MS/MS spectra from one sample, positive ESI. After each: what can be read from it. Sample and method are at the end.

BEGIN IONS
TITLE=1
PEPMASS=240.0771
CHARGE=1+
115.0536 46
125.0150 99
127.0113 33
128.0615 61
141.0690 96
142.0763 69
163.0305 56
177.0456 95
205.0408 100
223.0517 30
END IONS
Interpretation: Tentatively Hydroxynorketamine, NC1(c2ccccc2Cl)CCCC(O)C1=O (C12H14ClNO2, [M+H]+). Likely class: Benzene and substituted derivatives. Retention time: 3.3 min.
Fragment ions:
  m/z 223.0517 C12H12ClO2+ (loss of NH3)
  m/z 205.0408 C12H10ClO+ (loss of H2O + NH3)
  m/z 177.0456 C11H10Cl+ (loss of CH5NO2)
  m/z 163.0305 C10H8Cl+ (loss of C2H7NO2)
  m/z 142.0763 C11H10+•
  m/z 141.0690 C11H9+ (loss of CH6ClNO2)
  m/z 128.0615 C10H8+•
  m/z 125.0150 C7H6Cl+
  m/z 115.0536 C9H7+
Ranked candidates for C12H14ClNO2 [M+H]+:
  Hydroxynorketamine, NC1(c2ccccc2Cl)CCCC(O)C1=O, p=0.53
  other, p=0.47

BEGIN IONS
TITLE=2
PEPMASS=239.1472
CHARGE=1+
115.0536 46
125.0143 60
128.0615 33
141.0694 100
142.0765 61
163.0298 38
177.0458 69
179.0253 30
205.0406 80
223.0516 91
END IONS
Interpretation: No confident formula. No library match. Retention time: 3.4 min.

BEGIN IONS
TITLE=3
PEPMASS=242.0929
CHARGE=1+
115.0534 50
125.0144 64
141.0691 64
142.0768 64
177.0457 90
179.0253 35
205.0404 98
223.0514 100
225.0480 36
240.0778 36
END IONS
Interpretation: Reads as calcium adduct ion (CaC9H18N2O3+). Retention time: 3.4 min.

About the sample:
Organism or sample type: Mus musculus
Acquired on: impact II
Method: reversed-phase C18, positive mode, Impact II QTOF
Material: lung
Project: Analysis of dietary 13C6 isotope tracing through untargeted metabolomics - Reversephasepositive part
